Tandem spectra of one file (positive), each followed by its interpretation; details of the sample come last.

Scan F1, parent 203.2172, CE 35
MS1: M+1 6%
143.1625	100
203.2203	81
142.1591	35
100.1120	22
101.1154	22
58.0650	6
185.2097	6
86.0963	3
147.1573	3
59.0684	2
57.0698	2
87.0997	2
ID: No annotation. tR 6.1 min.

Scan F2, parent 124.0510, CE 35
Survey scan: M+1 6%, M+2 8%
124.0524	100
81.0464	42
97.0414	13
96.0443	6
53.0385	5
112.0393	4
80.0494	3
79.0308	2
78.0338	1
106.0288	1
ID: By mass alone: 96.0443 C5H6NO+, 80.0494 C5H6N+, 53.0385 C4H5+. tR 6.1 min.

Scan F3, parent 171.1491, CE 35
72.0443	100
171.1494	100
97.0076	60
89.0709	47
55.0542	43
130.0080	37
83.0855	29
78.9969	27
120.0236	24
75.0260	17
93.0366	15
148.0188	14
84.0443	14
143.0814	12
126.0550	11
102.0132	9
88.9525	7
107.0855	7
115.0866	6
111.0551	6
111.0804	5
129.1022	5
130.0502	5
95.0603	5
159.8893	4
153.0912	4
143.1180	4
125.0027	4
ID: C9H19N2O+; most likely C9H18N2O as [M+H]+. No structure assigned. tR 6.3 min.
Annotated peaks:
- 55.0542: C4H7+
- 72.0443: C3H6NO+ loss of C6H13N
- 83.0855: C6H11+ loss of C3H8N2O
- 84.0443: C4H6NO+ loss of C5H13N
- 89.0709: C3H9N2O+ loss of C6H10
- 107.0855: C8H11+ loss of CH8N2O
- 111.0804: C7H11O+ loss of C2H8N2
- 115.0866: C5H11N2O+ loss of C4H8
- 129.1022: C6H13N2O+ loss of C3H6
- 143.1180: C7H15N2O+ loss of C2H4
- 171.1494: C9H19N2O+ (precursor)
Candidates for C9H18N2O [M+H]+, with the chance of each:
- 3-Cyclohexyl-1,1-dimethylurea, CN(C)C(=O)NC1CCCCC1, p=0.33
- other, p=0.67

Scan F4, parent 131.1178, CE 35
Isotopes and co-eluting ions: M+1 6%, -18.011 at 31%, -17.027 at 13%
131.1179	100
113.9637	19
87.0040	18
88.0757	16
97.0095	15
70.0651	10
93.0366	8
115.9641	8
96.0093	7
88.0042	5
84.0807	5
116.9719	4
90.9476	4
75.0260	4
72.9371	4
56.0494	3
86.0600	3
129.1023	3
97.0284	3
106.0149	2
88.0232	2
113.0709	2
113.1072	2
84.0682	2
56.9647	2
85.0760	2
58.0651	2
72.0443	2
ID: Ion formula C6H15N2O+; adduct and structure open. Possibly formed in the source. tR 6.3 min.

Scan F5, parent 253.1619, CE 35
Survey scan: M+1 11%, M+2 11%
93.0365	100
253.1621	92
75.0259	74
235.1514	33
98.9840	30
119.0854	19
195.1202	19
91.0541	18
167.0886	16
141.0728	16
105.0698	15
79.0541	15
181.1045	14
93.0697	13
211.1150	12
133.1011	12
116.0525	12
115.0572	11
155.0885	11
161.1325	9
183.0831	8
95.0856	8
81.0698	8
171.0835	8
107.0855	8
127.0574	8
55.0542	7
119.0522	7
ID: Losses from the precursor: H2O to 235.1514, C3H6 to 211.1150. Ranked ion formulas (unconfirmed): C15H25OS+ (score 0.77, explains 87%). Under C15H25OS+: assigned ions: 235.1514 C15H23S+, 211.1150 C12H19OS+, 195.1202 C12H19S+, 183.0831 C10H15OS+, 181.1045 C11H17S+, 171.0835 C9H15OS+, 167.0886 C10H15S+, 161.1325 C12H17+, 155.0885 C9H15S+, 141.0728 C8H13S+, 133.1011 C10H13+, 127.0574 C7H11S+, 119.0854 C9H11+, 119.0522 C5H11OS+, 115.0572 C6H11S+, 107.0855 C8H11+, 105.0698 C8H9+, 95.0856 C7H11+, 93.0697 C7H9+, 93.0365 C3H9OS+, 91.0541 C7H7+, 81.0698 C6H9+, 79.0541 C6H7+, 75.0259 C3H7S+, 55.0542 C4H7+. tR 6.4 min.

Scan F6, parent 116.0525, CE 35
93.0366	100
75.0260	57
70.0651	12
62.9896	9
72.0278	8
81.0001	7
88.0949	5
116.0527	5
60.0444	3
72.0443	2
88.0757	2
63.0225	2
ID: Likely aluminium adduct ion: AlC3H9N2O+. tR 6.4 min.

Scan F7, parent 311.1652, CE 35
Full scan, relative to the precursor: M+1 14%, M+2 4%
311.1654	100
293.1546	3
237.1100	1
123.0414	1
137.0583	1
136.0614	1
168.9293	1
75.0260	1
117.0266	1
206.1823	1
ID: Losses from the precursor: H2O to 293.1546. By mass alone: 136.0614 C5H6N5+. Often a marker: 136.0614 (protonated adenine); isomers are possible. tR 6.5 min.

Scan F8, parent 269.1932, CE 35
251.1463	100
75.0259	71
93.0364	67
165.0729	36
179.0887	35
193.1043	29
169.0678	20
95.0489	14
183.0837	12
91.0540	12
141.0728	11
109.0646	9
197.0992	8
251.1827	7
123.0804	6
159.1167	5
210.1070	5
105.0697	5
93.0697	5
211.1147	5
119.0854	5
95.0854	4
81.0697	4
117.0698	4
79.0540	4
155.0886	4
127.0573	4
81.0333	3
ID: By mass alone: 123.0804 C8H11O+, 109.0646 C7H9O+, 95.0489 C6H7O+, 93.0697 C7H9+. The spectrum may be mixed. tR 6.7 min.

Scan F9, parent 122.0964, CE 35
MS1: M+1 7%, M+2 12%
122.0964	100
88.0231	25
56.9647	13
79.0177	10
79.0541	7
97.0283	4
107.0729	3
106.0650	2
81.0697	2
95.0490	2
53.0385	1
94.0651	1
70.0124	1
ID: C8H12N+; most likely C8H11N as [M+H]+. No structure assigned. tR 6.7 min.

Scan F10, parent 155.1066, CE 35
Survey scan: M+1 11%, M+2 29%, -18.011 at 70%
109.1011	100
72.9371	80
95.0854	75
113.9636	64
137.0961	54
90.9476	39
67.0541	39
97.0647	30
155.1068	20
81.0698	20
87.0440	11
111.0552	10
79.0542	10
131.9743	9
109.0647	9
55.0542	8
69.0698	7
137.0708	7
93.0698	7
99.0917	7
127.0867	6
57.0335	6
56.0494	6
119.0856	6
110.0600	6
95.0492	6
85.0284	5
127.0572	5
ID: C9H15O2+; most likely C9H14O2 as [M+H]+. No structure assigned. tR 6.8 min.
Annotated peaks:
- 55.0542: C4H7+
- 57.0335: C3H5O+ loss of C6H10O
- 67.0541: C5H7+ loss of C4H8O2
- 69.0698: C5H9+ loss of C4H6O2
- 79.0542: C6H7+ loss of C3H8O2
- 81.0698: C6H9+ loss of C3H6O2
- 85.0284: C4H5O2+ loss of C5H10
- 87.0440: C4H7O2+ loss of C5H8
- 93.0698: C7H9+ loss of C2H6O2
- 95.0492: C6H7O+ loss of C3H8O
- 95.0854: C7H11+ loss of C2H4O2
- 97.0647: C6H9O+ loss of C3H6O
- 109.0647: C7H9O+ loss of C2H6O
- 109.1011: C8H13+ loss of CH2O2
- 119.0856: C9H11+ loss of 2 H2O
- 137.0961: C9H13O+ loss of H2O
- 155.1068: C9H15O2+ (precursor)

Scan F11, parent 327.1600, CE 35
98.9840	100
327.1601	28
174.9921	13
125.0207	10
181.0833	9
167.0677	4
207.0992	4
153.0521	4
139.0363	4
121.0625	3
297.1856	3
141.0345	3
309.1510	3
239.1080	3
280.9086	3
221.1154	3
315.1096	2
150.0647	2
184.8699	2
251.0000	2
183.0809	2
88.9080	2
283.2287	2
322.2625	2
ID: Best ion formula, uncertain: C20H23O4+. This spectrum alone may not be enough to confirm it. The spectrum may be mixed. tR 6.8 min.

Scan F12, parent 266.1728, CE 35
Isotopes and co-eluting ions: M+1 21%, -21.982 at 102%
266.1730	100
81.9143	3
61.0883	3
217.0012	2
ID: Ion formula C13H25NNaO3+; adduct and structure open. This ion alone may not settle the call. tR 6.9 min.

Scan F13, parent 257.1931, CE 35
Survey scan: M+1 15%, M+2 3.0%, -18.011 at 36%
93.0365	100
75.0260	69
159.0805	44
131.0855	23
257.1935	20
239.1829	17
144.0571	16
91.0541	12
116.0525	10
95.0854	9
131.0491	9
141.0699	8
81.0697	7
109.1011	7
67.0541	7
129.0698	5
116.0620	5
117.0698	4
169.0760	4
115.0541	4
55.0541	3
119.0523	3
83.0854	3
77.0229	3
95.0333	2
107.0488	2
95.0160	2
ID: Losses from the precursor: H2O to 239.1829. By mass alone: 109.1011 C8H13+, 95.0854 C7H11+, 81.0697 C6H9+, 67.0541 C5H7+. tR 6.9 min.

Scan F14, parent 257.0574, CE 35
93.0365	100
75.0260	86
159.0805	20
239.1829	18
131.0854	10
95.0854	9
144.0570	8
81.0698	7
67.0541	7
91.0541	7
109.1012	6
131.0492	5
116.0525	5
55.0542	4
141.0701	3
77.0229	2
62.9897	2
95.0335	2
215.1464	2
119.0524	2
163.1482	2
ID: By mass alone: 131.0854 C10H11+, 109.1012 C8H13+, 95.0854 C7H11+, 91.0541 C7H7+, 81.0698 C6H9+, 67.0541 C5H7+. The spectrum may be mixed. tR 6.9 min.

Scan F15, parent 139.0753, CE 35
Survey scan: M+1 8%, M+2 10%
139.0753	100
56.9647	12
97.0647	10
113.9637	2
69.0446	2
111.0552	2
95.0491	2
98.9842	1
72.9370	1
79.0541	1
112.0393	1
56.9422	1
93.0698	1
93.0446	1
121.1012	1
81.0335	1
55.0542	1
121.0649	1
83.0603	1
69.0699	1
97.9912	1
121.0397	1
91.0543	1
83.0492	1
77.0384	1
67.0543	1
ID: Best ion formula, uncertain: C8H11O2+. tR 7.0 min.

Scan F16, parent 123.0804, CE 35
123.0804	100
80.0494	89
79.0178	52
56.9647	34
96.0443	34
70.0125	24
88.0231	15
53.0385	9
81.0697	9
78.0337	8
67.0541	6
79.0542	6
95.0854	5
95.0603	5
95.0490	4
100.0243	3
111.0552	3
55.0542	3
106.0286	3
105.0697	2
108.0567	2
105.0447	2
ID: C8H11O+; most likely C8H10O as [M+H]+. No structure assigned. The spectrum may be mixed. tR 7.1 min.

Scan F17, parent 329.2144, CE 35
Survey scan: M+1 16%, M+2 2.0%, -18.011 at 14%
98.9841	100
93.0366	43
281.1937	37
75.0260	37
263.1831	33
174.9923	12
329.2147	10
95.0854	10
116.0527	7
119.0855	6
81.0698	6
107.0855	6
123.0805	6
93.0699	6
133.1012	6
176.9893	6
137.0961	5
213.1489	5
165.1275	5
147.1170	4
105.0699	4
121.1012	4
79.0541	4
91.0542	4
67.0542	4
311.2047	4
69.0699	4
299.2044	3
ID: Best ion formula, uncertain: C18H33O3S+. This spectrum alone may not be enough to confirm it. tR 7.1 min.
Annotated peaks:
- 67.0542: C5H7+
- 75.0260: C3H7S+
- 79.0541: C6H7+
- 81.0698: C6H9+
- 91.0542: C7H7+
- 93.0366: C3H9OS+
- 93.0699: C7H9+
- 95.0854: C7H11+
- 105.0699: C8H9+
- 107.0855: C8H11+
- 119.0855: C9H11+
- 121.1012: C9H13+
- 123.0805: C8H11O+
- 133.1012: C10H13+
- 137.0961: C9H13O+
- 147.1170: C11H15+
- 165.1275: C11H17O+
- 213.1489: C12H21O3+
- 263.1831: C17H27S+ loss of CH6O3
- 281.1937: C17H29OS+ loss of CH4O2
- 329.2147: C18H33O3S+ (precursor)

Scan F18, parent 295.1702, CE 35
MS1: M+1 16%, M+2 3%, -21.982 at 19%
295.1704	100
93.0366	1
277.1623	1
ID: Reads as siloxane background ion. This scan alone may not settle the call. tR 7.4 min.

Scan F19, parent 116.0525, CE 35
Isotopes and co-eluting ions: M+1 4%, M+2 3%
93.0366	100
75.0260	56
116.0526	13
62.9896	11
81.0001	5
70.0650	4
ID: Likely aluminium adduct ion: AlC3H9N2O+. tR 7.4 min.

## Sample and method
Organism: Homo sapiens
Acquired on: Thermo Orbitrap Fusion Lumos Tribrid
Method: reversed-phase positive mode
Material: pre-infusion CD19 CAR-T cells
Clinical group: leukemia
Sample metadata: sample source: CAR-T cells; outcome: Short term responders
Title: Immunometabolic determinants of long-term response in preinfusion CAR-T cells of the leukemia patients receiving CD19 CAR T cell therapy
